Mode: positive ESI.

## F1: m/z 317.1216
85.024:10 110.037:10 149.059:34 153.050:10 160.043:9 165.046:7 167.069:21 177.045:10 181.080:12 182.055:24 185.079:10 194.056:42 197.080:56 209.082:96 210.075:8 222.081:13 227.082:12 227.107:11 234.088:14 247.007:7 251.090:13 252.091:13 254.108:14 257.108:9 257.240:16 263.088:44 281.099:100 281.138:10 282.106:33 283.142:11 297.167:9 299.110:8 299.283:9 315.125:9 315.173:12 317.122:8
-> Best ion formula, uncertain: C14H21O8+. Possibly formed in the source. RT = 2.2 min

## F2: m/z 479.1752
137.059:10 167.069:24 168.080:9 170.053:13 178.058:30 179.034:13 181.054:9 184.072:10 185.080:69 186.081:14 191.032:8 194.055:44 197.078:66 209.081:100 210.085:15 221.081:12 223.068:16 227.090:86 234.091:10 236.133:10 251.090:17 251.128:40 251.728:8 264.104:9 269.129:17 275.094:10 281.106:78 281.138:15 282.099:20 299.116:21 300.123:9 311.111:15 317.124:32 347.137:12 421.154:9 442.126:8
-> [M+H]+ of C20H30O13; probably Kelampayoside A, COc1cc(OC2OC(COC3OCC(O)(CO)C3O)C(O)C(O)C2O)cc(OC)c1OC or a near isomer. Class: Organooxygen compounds. RT = 2.2 min.
Assigned peaks: 137.059 C8H9O2+ | 167.069 C9H11O3+ | 179.034 C9H7O4+ | 185.080 C9H13O4+ | 191.032 C10H7O4+ | 209.081 C11H13O4+ | 221.081 C12H13O4+ | 227.090 C11H15O5+ | 251.090 C13H15O5+ | 251.128 C14H19O4+ | 281.138 C15H21O5+ | 311.111 C15H19O7+ | 317.124 C14H21O8+
Possible structures for C20H30O13 [M+H]+ (probability): Kelampayoside A, COc1cc(OC2OC(COC3OCC(O)(CO)C3O)C(O)C(O)C2O)cc(OC)c1OC, p=0.23 | COc1cc(OC2OC(COC3OCC(O)C(O)C3O)C(O)C(O)C2O)cc(OC)c1OC, p=0.03 | other, p=0.74

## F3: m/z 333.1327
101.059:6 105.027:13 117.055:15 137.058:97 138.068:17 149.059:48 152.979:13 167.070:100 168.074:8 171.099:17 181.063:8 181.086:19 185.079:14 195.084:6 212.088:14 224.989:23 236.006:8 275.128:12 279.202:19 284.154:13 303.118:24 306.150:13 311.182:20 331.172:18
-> Best ion formula, uncertain: C18H21O6+. RT = 2.2 min.
Assigned peaks: 101.059 C5H9O2+ | 117.055 C5H9O3+ | 137.058 C8H9O2+ | 149.059 C9H9O2+ | 167.070 C9H11O3+ | 181.063 C13H9O+ | 181.086 C10H13O3+ | 195.084 C7H15O6+ | 275.128 C16H19O4+

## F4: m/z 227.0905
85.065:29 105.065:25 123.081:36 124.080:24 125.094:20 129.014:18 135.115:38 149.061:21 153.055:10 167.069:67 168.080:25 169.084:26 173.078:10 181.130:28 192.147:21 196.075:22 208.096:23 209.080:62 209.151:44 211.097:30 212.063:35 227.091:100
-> Best ion formula, uncertain: C11H15O5+. RT = 2.2 min

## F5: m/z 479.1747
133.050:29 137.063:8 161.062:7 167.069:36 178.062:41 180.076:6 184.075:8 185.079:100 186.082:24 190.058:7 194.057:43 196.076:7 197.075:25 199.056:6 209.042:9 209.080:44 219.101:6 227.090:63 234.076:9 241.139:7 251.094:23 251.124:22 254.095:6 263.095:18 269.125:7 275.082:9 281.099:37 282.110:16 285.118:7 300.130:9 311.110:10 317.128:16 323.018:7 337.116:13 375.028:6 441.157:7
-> [M+H]+ of C20H30O13; probably Kelampayoside A, COc1cc(OC2OC(COC3OCC(O)(CO)C3O)C(O)C(O)C2O)cc(OC)c1OC or a near isomer. Class: Organooxygen compounds. RT = 2.2 min.
Assigned peaks: 133.050 C5H9O4+ | 167.069 C9H11O3+ | 185.079 C9H13O4+ | 209.042 C10H9O5+ | 209.080 C11H13O4+ | 219.101 C13H15O3+ | 227.090 C11H15O5+ | 269.125 C10H21O8+ | 285.118 C10H21O9+ | 311.110 C15H19O7+ | 441.157 C17H29O13+
Possible structures for C20H30O13 [M+H]+ (probability): Kelampayoside A, COc1cc(OC2OC(COC3OCC(O)(CO)C3O)C(O)C(O)C2O)cc(OC)c1OC, p=0.23 | COc1cc(OC2OC(COC3OCC(O)C(O)C3O)C(O)C(O)C2O)cc(OC)c1OC, p=0.03 | other, p=0.74

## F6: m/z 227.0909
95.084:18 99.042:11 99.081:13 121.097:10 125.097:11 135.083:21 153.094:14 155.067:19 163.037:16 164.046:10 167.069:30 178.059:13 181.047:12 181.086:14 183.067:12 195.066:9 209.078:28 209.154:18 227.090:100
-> Best ion formula, uncertain: C11H15O5+. RT = 2.2 min

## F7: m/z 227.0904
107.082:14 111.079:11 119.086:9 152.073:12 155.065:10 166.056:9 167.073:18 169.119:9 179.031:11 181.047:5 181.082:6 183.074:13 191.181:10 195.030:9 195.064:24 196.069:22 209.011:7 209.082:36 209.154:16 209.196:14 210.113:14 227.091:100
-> Best ion formula, uncertain: C11H15O5+. RT = 2.2 min

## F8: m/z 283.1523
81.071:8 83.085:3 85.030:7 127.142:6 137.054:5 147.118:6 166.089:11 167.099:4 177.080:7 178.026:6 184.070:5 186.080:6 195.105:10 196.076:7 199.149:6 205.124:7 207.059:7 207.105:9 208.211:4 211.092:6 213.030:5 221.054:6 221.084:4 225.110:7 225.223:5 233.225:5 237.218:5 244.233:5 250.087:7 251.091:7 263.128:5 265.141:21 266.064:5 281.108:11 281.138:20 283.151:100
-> Precursor loses H2O to 265.141. Small ions: 147.118 C11H15+, 83.085 C6H11+, 81.071 C6H9+. RT = 2.3 min

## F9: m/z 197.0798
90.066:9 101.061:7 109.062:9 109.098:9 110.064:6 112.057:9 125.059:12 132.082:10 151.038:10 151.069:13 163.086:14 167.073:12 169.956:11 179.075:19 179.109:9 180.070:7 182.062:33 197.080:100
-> Ion formula C10H13O4+; adduct and structure open. This scan alone may not settle the call. RT = 2.3 min

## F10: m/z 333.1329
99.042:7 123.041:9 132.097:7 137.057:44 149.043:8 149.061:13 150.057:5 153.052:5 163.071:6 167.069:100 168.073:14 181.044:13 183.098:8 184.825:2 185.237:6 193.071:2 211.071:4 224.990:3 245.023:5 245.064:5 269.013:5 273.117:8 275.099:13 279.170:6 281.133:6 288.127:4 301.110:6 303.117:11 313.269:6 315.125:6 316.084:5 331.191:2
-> Best ion formula, uncertain: C18H21O6+. This scan alone may not settle the call. Some main peaks are unassigned, so the spectrum may be mixed. RT = 2.2 min

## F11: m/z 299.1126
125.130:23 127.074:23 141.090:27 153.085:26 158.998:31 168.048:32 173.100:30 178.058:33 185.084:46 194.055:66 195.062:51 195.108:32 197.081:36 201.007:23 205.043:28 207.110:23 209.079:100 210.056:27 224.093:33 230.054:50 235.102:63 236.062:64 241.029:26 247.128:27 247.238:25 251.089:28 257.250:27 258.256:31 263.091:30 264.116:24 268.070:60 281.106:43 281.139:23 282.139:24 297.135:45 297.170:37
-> Precursor loses CH5N to 268.070, 2 H2O to 263.091. RT = 2.3 min

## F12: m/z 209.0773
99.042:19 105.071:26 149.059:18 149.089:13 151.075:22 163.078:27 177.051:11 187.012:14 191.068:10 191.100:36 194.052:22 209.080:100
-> Best ion formula, uncertain: C9H14NaO4+. This scan alone may not settle the call. RT = 2.2 min

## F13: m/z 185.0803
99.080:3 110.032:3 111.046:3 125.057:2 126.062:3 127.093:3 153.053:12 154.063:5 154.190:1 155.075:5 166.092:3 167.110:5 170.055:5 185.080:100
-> Ion formula C9H13O4+; adduct and structure open. Possibly formed in the source. RT = 2.2 min

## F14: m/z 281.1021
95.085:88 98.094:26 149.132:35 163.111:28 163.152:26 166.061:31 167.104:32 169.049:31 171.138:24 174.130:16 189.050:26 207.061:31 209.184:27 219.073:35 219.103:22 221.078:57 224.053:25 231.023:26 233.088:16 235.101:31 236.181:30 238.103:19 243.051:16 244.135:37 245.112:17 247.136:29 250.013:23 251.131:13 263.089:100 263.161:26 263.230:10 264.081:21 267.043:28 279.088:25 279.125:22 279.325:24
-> Best ion formula, uncertain: C14H17O6+. Possibly formed in the source. RT = 2.2 min

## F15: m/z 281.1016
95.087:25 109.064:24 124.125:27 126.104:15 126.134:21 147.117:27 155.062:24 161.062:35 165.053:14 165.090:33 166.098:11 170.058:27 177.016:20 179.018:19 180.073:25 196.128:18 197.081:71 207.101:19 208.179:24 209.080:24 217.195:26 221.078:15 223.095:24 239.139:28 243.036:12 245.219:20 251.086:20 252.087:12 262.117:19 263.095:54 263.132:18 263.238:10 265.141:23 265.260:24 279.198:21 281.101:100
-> Best ion formula, uncertain: C14H17O6+. RT = 2.2 min

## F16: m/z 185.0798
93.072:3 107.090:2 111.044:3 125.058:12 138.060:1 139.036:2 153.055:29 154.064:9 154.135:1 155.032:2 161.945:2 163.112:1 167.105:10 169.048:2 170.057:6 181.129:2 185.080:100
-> [M+H]+ of C9H12O4; probably 3,4,5-Trimethoxyphenol, COc1cc(O)cc(OC)c1OC or a near isomer. Class: Phenols. This scan alone may not settle the call. RT = 2.2 min.
Assigned peaks: 111.044 C6H7O2+ | 125.058 C7H9O2+ | 153.055 C8H9O3+ | 185.080 precursor
Possible structures for C9H12O4 [M+H]+ (probability): 3,4,5-Trimethoxyphenol, COc1cc(O)cc(OC)c1OC, p=0.31 | 2,4,5-trimethoxyphenol, COc1cc(OC)c(OC)cc1O, p=0.14 | 2,3,5-trimethoxyphenol, COc1cc(O)c(OC)c(OC)c1, p=0.04 | 2,4,6-Trimethoxyphenol, COc1cc(OC)c(O)c(OC)c1, p=0.04 | other, p=0.47

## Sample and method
Acquired on: maXis
Run type: blank
Data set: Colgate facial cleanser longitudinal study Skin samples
